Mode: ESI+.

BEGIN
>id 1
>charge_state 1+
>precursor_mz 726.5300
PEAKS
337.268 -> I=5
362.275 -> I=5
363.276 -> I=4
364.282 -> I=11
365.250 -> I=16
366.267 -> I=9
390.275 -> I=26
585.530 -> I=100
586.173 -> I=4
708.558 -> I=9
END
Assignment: Tentative composition C41H75NO7P+. The selected precursor is its M+2 isotope peak. RT = 43.9 min

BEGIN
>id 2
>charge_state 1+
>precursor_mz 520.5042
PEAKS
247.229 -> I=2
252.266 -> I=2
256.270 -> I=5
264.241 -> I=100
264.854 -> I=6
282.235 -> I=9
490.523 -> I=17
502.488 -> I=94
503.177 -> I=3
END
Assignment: Ion formula C34H66NO2+; adduct and structure open. A better scan would help confirm this. RT = 44.0 min

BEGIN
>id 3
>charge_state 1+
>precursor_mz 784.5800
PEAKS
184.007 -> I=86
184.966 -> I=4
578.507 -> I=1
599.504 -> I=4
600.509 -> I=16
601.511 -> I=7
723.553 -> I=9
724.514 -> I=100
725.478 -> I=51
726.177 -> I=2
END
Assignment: Tentative composition C44H83NO8P+. A better scan would help confirm this. Much of the strong signal is not assigned to this ion. RT = 44.0 min

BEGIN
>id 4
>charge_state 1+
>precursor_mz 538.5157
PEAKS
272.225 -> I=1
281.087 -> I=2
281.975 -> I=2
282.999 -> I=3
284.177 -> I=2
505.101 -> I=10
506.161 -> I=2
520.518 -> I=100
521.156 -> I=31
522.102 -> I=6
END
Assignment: Tentative composition C34H68NO3+. A better scan would help confirm this. Much of the strong signal is not assigned to this ion. RT = 44.1 min

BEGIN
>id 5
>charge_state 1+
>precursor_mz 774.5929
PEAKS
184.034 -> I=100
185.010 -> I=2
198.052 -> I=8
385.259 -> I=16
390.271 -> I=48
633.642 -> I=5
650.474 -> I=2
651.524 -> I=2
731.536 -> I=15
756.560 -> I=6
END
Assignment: Tentative composition C43H85NO8P+. A better scan would help confirm this. (p = 0.68). RT = 44.2 min.
Peak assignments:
- 390.271 = C20H41NO4P+

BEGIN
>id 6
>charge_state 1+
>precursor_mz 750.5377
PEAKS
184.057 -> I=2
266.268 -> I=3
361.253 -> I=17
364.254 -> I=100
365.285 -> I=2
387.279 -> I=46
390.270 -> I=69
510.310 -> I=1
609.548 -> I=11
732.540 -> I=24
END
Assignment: Tentative composition C43H77NO7P+. Likely class: Glycerophospholipids. (p = 0.83). RT = 44.3 min

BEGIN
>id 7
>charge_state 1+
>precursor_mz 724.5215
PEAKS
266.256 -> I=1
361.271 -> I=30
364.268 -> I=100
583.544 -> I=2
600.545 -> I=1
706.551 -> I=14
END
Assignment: Tentative composition C41H75NO7P+. RT = 44.3 min

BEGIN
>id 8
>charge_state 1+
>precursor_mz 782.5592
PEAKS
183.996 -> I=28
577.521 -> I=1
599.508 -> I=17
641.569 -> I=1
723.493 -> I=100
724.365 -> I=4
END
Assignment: Tentative composition C42H82NNaO8P+. Likely class: Glycerophospholipids. (p = 0.70). RT = 44.6 min.
Peak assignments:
- 723.493 = C39H73NaO8P+ (C3H9N lost)

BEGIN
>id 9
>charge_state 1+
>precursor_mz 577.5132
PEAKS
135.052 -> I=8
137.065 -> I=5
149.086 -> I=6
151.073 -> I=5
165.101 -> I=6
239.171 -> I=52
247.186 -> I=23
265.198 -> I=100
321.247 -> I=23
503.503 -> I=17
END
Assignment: Tentative composition C37H69O4+. A better scan would help confirm this. RT = 44.6 min

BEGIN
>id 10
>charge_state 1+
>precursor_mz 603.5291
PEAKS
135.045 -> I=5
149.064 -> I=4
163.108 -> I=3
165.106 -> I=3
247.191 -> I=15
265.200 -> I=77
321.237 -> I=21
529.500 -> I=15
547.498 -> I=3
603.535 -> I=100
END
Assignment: Tentative composition C39H71O4+. A better scan would help confirm this. RT = 44.8 min

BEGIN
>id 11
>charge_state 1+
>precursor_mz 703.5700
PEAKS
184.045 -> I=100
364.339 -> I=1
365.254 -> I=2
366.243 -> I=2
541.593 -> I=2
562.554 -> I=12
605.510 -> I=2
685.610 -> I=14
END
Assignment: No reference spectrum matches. Formula candidates: C39H80N2O6P+ (score 0.11, explains 79%). Neutral losses: C2H8NO4P to 562.554. RT = 44.8 min

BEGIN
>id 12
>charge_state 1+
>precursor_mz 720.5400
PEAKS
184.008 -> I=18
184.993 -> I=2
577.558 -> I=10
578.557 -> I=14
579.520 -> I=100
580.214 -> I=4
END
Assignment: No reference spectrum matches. Formula candidates: C42H74NO8+ (score 0.10, explains 92%). Neutral losses: C2H8NO4P to 579.520. RT = 44.8 min

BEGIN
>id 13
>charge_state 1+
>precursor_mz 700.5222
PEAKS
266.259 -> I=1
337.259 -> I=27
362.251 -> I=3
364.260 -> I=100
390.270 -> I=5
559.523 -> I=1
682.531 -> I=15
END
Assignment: Tentative composition C39H75NO7P+. A better scan would help confirm this. (p = 0.80). RT = 44.8 min

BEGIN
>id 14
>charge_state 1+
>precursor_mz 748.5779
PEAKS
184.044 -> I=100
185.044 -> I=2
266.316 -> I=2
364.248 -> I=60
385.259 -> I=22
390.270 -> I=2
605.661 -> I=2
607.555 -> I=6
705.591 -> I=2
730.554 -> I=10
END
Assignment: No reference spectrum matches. Formula candidates: C41H83NO8P+ (score 0.32, explains 83%). RT = 44.9 min

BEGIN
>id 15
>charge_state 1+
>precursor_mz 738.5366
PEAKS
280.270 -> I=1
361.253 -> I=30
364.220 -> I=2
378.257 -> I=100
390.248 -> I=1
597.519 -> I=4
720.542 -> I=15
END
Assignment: Tentative composition C42H77NO7P+. A better scan would help confirm this. (p = 0.69). RT = 45.0 min

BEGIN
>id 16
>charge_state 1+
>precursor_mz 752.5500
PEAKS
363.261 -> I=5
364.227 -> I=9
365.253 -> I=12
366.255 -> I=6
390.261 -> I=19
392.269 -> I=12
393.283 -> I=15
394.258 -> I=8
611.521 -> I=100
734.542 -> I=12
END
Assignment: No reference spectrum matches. Formula candidates: C43H79NO7P+ (score 0.62, explains 96%); C41H80NNaO7P+ (score 0.10, explains 96%). If right, neutral C43H78NO7P, [M+H]+. Under C43H79NO7P+: peaks explained: 734.542 C43H77NO6P+, 390.261 C23H36NO4+. Neutral losses: H2O to 734.542. RT = 45.2 min

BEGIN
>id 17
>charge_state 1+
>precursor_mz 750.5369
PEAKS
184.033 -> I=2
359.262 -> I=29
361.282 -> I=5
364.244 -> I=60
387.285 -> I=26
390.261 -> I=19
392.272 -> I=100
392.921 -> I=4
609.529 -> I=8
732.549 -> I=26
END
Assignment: Tentative composition C43H77NO7P+. (p = 0.53). RT = 45.3 min.
Peak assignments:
- 390.261 = C23H36NO4+
- 387.285 = C25H39O3+
- 361.282 = C20H42O3P+

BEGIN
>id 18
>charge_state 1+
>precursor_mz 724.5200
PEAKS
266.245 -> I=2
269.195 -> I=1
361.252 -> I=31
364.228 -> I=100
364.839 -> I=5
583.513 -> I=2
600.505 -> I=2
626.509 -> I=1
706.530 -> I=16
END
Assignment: Tentative composition C41H75NO7P+. A better scan would help confirm this. (p = 0.63). RT = 45.3 min

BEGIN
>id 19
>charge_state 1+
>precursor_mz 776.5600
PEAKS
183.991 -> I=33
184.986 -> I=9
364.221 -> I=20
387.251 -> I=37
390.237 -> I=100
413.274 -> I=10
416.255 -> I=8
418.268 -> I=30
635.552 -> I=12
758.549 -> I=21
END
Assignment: Tentative composition C45H79NO7P+. A better scan would help confirm this. (p = 0.75). RT = 45.3 min.
Peak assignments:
- 758.549 = C45H77NO6P+ (H2O lost)

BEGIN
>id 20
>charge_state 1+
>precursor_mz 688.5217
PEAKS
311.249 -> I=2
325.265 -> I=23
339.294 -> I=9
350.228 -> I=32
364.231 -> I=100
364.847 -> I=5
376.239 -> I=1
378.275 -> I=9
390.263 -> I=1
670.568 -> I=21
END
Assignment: Ion formula C38H75NO7P+; adduct and structure open. A better scan would help confirm this. RT = 45.5 min

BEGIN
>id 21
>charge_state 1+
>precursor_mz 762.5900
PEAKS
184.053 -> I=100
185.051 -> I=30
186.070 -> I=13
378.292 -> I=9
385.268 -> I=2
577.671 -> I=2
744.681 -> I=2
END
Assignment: Tentatively the lipid PC 34:0 (C42H84NO8P, [M+H]+). A better scan would help confirm this. (p = 0.60). RT = 45.6 min

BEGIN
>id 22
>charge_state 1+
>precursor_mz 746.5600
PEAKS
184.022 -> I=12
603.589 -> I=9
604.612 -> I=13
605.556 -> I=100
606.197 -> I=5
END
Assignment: Tentative composition C41H81NO8P+. A better scan would help confirm this. (p = 0.61). RT = 45.6 min.
Peak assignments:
- 605.556 = C36H78O4P+ (C5H3NO4 lost)
- 184.022 = C7H6NO5+

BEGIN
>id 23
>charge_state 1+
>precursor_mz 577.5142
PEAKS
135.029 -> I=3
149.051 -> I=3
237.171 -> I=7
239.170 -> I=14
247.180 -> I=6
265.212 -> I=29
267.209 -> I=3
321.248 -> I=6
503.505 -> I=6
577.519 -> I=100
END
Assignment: Tentative composition C37H69O4+. A better scan would help confirm this. RT = 45.7 min

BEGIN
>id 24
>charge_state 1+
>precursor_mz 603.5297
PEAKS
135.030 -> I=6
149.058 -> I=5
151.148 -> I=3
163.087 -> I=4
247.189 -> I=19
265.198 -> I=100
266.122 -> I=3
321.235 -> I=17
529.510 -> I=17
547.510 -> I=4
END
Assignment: Ion formula C39H71O4+; adduct and structure open. A better scan would help confirm this. RT = 45.8 min

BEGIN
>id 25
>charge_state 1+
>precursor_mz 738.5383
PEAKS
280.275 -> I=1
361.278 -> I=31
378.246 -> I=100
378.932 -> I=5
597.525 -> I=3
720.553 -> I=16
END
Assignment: Tentative composition C42H77NO7P+. A better scan would help confirm this. RT = 46.0 min

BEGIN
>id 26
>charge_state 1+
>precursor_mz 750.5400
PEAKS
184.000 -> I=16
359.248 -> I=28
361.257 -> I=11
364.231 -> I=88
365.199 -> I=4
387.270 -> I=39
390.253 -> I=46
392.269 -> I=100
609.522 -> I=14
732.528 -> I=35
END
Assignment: Tentative composition C43H77NO7P+. Likely class: Glycerophospholipids. (p = 0.78). RT = 46.4 min.
Peak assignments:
- 732.528 = C43H75NO6P+ (H2O lost)
- 609.522 = C41H69O3+ (C2H8NO4P lost)

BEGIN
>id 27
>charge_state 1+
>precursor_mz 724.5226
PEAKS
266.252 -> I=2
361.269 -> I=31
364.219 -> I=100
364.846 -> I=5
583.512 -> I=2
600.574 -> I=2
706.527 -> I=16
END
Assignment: Ion formula C41H75NO7P+; adduct and structure open. Likely class: Glycerophospholipids. A better scan would help confirm this. (p = 0.97). RT = 46.4 min.
Peak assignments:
- 361.269 = C23H37O3+

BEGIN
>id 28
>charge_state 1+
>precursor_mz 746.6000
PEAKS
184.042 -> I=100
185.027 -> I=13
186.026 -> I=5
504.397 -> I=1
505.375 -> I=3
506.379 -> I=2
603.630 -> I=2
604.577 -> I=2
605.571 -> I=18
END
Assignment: Tentative composition C42H85NO7P+. A better scan would help confirm this. (p = 0.75). RT = 46.6 min

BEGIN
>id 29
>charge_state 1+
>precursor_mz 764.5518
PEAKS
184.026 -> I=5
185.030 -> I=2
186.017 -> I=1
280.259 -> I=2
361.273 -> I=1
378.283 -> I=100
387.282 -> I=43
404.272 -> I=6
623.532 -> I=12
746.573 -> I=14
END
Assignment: Tentative composition C44H79NO7P+. A better scan would help confirm this. RT = 46.7 min

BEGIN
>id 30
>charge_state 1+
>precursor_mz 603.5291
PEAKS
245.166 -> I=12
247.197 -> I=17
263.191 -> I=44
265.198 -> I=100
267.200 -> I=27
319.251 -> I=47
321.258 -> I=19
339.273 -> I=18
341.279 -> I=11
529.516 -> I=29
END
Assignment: Tentative composition C39H71O4+. A better scan would help confirm this. RT = 47.0 min

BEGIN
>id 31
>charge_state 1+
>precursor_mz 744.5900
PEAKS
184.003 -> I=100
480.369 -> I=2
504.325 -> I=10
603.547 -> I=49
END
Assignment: Tentative composition C42H83NO7P+. A better scan would help confirm this. RT = 47.0 min

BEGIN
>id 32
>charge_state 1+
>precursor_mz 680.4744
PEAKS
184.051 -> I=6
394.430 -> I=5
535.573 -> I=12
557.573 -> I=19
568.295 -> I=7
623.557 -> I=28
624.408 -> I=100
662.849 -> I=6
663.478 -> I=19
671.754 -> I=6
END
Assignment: Tentative composition C42H67NO4P+. Another ion of the same compound would help confirm this. (p = 0.66). RT = 47.0 min.
Peak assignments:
- 624.408 = C38H59NO4P+ (C4H8 lost)

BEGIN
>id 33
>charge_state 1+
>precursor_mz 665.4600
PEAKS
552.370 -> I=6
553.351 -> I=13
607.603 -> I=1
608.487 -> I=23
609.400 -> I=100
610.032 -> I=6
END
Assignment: [M+H]+ of C42H63O4P; best candidate, uncertain: Tris(2,4-di-tert-butylphenyl)phosphate, CC(C)(C)c1ccc(OP(=O)(Oc2ccc(C(C)(C)C)cc2C(C)(C)C)Oc2ccc(C(C)(C)C)cc2C(C)(C)C)c(C(C)(C)C)c1. The selected precursor is its M+2 isotope peak. (p = 0.51). RT = 47.1 min

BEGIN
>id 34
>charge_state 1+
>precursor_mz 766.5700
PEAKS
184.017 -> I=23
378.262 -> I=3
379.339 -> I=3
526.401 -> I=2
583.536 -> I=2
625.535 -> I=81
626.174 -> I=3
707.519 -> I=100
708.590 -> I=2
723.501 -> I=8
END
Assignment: Tentative composition C44H81NO7P+. Likely class: Glycerophospholipids. A better scan would help confirm this. (p = 0.84). RT = 47.1 min.
Peak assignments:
- 184.017 = C7H7NO3P+

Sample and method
Sample origin: Homo sapiens
Instrument: LTQ Orbitrap Velos
Preparation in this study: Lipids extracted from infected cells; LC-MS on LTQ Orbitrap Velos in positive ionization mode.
Treatment: icSARS-CoV delta ORF6 mutant infection
Strain: 2B4
Time: 72 h post-infection
Material: cells
Method: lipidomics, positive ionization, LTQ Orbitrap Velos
Dose: MOI 5
Dataset: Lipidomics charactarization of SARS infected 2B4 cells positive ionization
